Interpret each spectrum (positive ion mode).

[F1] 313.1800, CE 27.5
69.0707 [22][C5H9+] 79.0549 [3] 91.0548 [7][C7H7+] 93.0704 [12][C7H9+] 107.0493 [3] 119.0857 [2] 121.0651 [74][C8H9O+] 123.0443 [21][C7H7O2+] 133.0648 [3] 137.0599 [25][C8H9O2+] 147.0805 [23][C10H11O+] 175.1119 [6][C12H15O+] 187.1122 [7][C13H15O+] 211.1117 [8][C15H15O+] 221.0963 [2] 239.1067 [8][C16H15O2+ (loss of C4H10O)] 257.1173 [100][C16H17O3+ (loss of C4H8)] 313.1802 [9][precursor]
Interpretation: [M+H]+ of C20H24O3; a weak lead is Broussonin C, CC(C)=CCc1cc(CCCc2ccc(O)cc2O)ccc1O or something close to it. Estimated probability 0.50.
Structure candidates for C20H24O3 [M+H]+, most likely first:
18% Broussonin C, CC(C)=CCc1cc(CCCc2ccc(O)cc2O)ccc1O
7% CC(C)=CCc1cc(CCCc2cc(O)cc(O)c2)ccc1O
75% none of these

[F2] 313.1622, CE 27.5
81.0705 [2] 93.0703 [2] 209.1151 [100][C10H18NaO3+] 313.1628 [9][precursor]
Interpretation: Ion formula probably C14H26NaO6+. Estimated probability 0.58.

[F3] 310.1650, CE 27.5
86.0607 [22][C4H8NO+] 91.0548 [15][C7H7+] 108.0812 [12][C7H10N+] 122.0603 [18][C7H8NO+] 133.1013 [13][C10H13+] 147.0443 [11][C9H7O2+] 150.1278 [23][C10H16N+] 161.0963 [18][C11H13O+] 190.0864 [12][C11H12NO2+] 246.1492 [76][C15H20NO2+ (loss of CH2O2 + H2O)] 256.1335 [14][C16H18NO2+ (loss of 3 H2O)] 264.1597 [27][C15H22NO3+ (loss of CH2O2)] 266.2116 [100] 269.1058 [15] 274.1438 [28][C16H20NO3+ (loss of 2 H2O)] 287.1167 [14] 292.1544 [55][C16H22NO4+ (loss of H2O)] 310.1692 [15][precursor]
Interpretation: Composition C16H24NO5+; not identified further. Estimated probability 1.00.

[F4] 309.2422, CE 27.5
55.0551 [43][C4H7+] 67.0551 [92][C5H7+] 69.0706 [36][C5H9+] 71.0863 [39][C5H11+] 79.0549 [51][C6H7+] 81.0706 [63][C6H9+] 91.0548 [34][C7H7+] 93.0704 [66][C7H9+] 95.0861 [53][C7H11+] 97.1017 [31][C7H13+] 99.0809 [35][C6H11O+] 105.0703 [38][C8H9+] 107.0860 [44][C8H11+] 109.1015 [31][C8H13+] 119.0858 [27][C9H11+] 121.1015 [47][C9H13+] 151.1120 [29][C10H15O+] 277.2163 [100][C18H29O2+ (loss of CH4O)]
Interpretation: Tentatively the lipid FA 18:3;O methyl ester (C19H32O3, [M+H]+). Estimated probability 0.63.

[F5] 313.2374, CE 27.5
55.0552 [20][C4H7+] 67.0551 [39][C5H7+] 69.0707 [32][C5H9+] 79.0549 [21][C6H7+] 81.0706 [43][C6H9+] 83.0863 [20][C6H11+] 91.0548 [22][C7H7+] 93.0706 [37][C7H9+] 95.0861 [100][C7H11+] 105.0705 [12][C8H9+] 107.0862 [20][C8H11+] 113.0967 [34][C7H13O+] 121.1015 [19][C9H13+] 135.1174 [14][C10H15+] 147.1167 [15][C11H15+] 149.1324 [13][C11H17+] 277.2167 [40][C18H29O2+ (loss of 2 H2O)] 295.2271 [12][C18H31O3+ (loss of H2O)]
Interpretation: Tentatively the lipid FA 18:1;O3 (C18H34O5, [M+H-H2O]+). Estimated probability 0.51.

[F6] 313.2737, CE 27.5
55.0552 [9][C4H7+] 57.0345 [14][C3H5O+] 57.0708 [53][C4H9+] 67.0551 [10][C5H7+] 69.0707 [10][C5H9+] 71.0864 [36][C5H11+] 81.0706 [14][C6H9+] 83.0862 [11][C6H11+] 85.1018 [20][C6H13+] 89.0601 [3] 95.0861 [19][C7H11+] 97.1016 [5][C7H13+] 109.1016 [10][C8H13+] 121.0649 [3][C8H9O+] 123.1171 [4][C9H15+] 149.0597 [4] 257.2474 [4][C16H33O2+ (loss of C3H4O)] 313.2735 [100][precursor]
Interpretation: Probably MG 16:0, C19H38O4, as [M+H-H2O]+. Estimated probability 0.84.

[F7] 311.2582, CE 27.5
55.0551 [43][C4H7+] 57.0344 [16][C3H5O+] 57.0708 [23][C4H9+] 67.0551 [6][C5H7+] 69.0707 [50][C5H9+] 71.0863 [12][C5H11+] 72.0452 [11] 79.0550 [6][C6H7+] 81.0707 [8][C6H9+] 83.0862 [40][C6H11+] 93.0704 [6][C7H9+] 95.0861 [6][C7H11+] 97.1018 [30][C7H13+] 111.1172 [9][C8H15+] 135.1169 [5][C10H15+] 209.1173 [6] 237.1119 [5] 311.2587 [100][precursor]
Interpretation: Tentatively the lipid MG 16:1 (C19H36O4, [M+H-H2O]+). Estimated probability 0.52.

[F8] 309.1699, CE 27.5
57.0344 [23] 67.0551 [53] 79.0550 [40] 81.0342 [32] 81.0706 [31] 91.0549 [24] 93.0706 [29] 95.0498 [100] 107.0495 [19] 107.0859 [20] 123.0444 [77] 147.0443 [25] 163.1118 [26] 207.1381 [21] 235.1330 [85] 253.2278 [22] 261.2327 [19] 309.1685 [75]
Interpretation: Losses from the precursor: C6H10O4 to 163.1118. Fragments with one fitting formula: 163.1118 C11H15O+, 123.0444 C7H7O2+, 107.0859 C8H11+, 107.0495 C7H7O+, 95.0498 C6H7O+, 93.0706 C7H9+, 91.0549 C7H7+, 81.0706 C6H9+, 81.0342 C5H5O+. Possible markers: 91.0549 (benzyl or tropylium).

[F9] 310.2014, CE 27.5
67.0551 [16][C5H7+] 68.0503 [79][C4H6N+] 70.0660 [27][C4H8N+] 79.0549 [20][C6H7+] 81.0706 [15][C6H9+] 86.0607 [18][C4H8NO+] 95.0861 [22][C7H11+] 107.0860 [28][C8H11+] 114.0554 [19][C5H8NO2+] 128.0709 [14][C6H10NO2+] 132.0657 [19][C5H10NO3+] 147.0443 [18][C9H7O2+] 149.1327 [22][C11H17+] 160.0604 [19][C6H10NO4+] 192.1019 [14][C11H14NO2+] 264.1959 [100][C16H26NO2+ (loss of CH2O2)] 266.2116 [18][C16H28NO2+ (loss of CO2)] 310.2014 [78][precursor]
Interpretation: C17H28NO4+; most likely C17H27NO4 as [M+H]+. No structure assigned. Estimated probability 0.82.

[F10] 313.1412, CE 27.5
55.0550 [12][C4H7+] 56.9656 [8] 67.0551 [20][C5H7+] 69.0704 [12][C5H9+] 79.0550 [21][C6H7+] 81.0707 [26][C6H9+] 83.0500 [8][C5H7O+] 83.0863 [11][C6H11+] 91.0543 [8][C7H7+] 93.0703 [11][C7H9+] 95.0863 [15][C7H11+] 97.0652 [16][C6H9O+] 107.0859 [10][C8H11+] 109.0646 [9][C7H9O+] 109.1020 [8][C8H13+] 197.9547 [8] 277.2075 [10] 313.1409 [100][precursor]
Interpretation: Ion formula probably C17H22NaO4+. Estimated probability 0.61.

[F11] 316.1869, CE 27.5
60.0453 [12][C2H6NO+] 70.0660 [46][C4H8N+] 72.0816 [9][C4H10N+] 84.0816 [3] 86.0971 [49][C5H12N+] 87.0560 [7][C3H7N2O+] 116.0710 [100][C5H10NO2+] 128.1072 [6][C7H14NO+] 147.0442 [3] 171.1497 [2] 173.1287 [43][C8H17N2O2+] 199.1805 [3] 201.1236 [12][C9H17N2O3+]
Interpretation: [M+H]+ of C14H25N3O5; a weak lead is Ser-Leu-Pro, CC(C)CC(NC(=O)C(N)CO)C(=O)N1CCCC1C(=O)O or something close to it. Class: Carboxylic acids and derivatives. Estimated probability 0.52.
Structure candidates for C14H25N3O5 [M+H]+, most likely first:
17% Ser-Ile-Pro, CCC(C)C(NC(=O)C(N)CO)C(=O)N1CCCC1C(=O)O
5% Ser-Leu-Pro, CC(C)CC(NC(=O)C(N)CO)C(=O)N1CCCC1C(=O)O
5% Ile-Ser-Pro, CCC(C)C(N)C(=O)NC(CO)C(=O)N1CCCC1C(=O)O
73% none of these

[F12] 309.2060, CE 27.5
55.0187 [27][C3H3O+] 55.0551 [10][C4H7+] 67.0551 [20][C5H7+] 79.0549 [13][C6H7+] 81.0706 [19][C6H9+] 83.0499 [27][C5H7O+] 91.0548 [9][C7H7+] 93.0705 [15][C7H9+] 95.0498 [9][C6H7O+] 95.0861 [10][C7H11+] 97.0654 [18][C6H9O+] 99.0446 [21][C5H7O2+] 109.0653 [11][C7H9O+] 111.0445 [100][C6H7O2+] 153.0911 [24][C9H13O2+] 273.1846 [14] 291.1955 [31][C18H27O3+ (loss of H2O)] 309.2060 [26][precursor]
Interpretation: Tentatively the lipid FA 18:4;O2 (C18H28O4, [M+H]+). Estimated probability 0.56.

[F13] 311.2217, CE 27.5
55.0551 [32][C4H7+] 67.0551 [62][C5H7+] 69.0707 [23][C5H9+] 71.0863 [27][C5H11+] 79.0550 [34][C6H7+] 81.0706 [57][C6H9+] 83.0862 [30][C6H11+] 91.0548 [30][C7H7+] 93.0704 [40][C7H9+] 95.0498 [35][C6H7O+] 95.0861 [56][C7H11+] 109.1016 [25][C8H13+] 111.0445 [24][C6H7O2+] 121.1015 [27][C9H13+] 209.1174 [55][C12H17O3+] 237.1122 [39] 275.2007 [37][C18H27O2+ (loss of 2 H2O)] 293.2108 [100]
Interpretation: Composition C18H31O4+; not identified further. Estimated probability 1.00.

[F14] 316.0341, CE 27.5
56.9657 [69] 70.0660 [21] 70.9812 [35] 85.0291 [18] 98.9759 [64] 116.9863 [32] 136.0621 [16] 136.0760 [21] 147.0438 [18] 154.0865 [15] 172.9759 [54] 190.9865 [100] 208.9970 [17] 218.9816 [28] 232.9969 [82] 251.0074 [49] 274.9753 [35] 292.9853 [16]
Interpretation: Reads as calcium adduct ion (CaC10H14NO8+). Estimated probability 0.64.

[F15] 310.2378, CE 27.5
68.0503 [14][C4H6N+] 79.0549 [10][C6H7+] 86.0608 [15][C4H8NO+] 91.0549 [14][C7H7+] 93.0705 [10][C7H9+] 95.0862 [12][C7H11+] 108.0812 [16][C7H10N+] 122.0967 [10][C8H12N+] 147.0443 [11][C9H7O2+] 150.1278 [22][C10H16N+] 246.1491 [47] 264.1598 [17] 266.2117 [100][C16H28NO2+ (loss of C2H4O)] 269.1060 [26] 274.1438 [15] 287.1168 [23] 292.1543 [34] 310.2377 [78][precursor]
Interpretation: Ion formula probably C18H32NO3+. Estimated probability 0.77.

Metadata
Study organism: Broussonetia papyrifera
Instrument: Q Exactive
Title: Reference metabolome of Broussonetia papyrifera, several tissues, redundant spectra removed
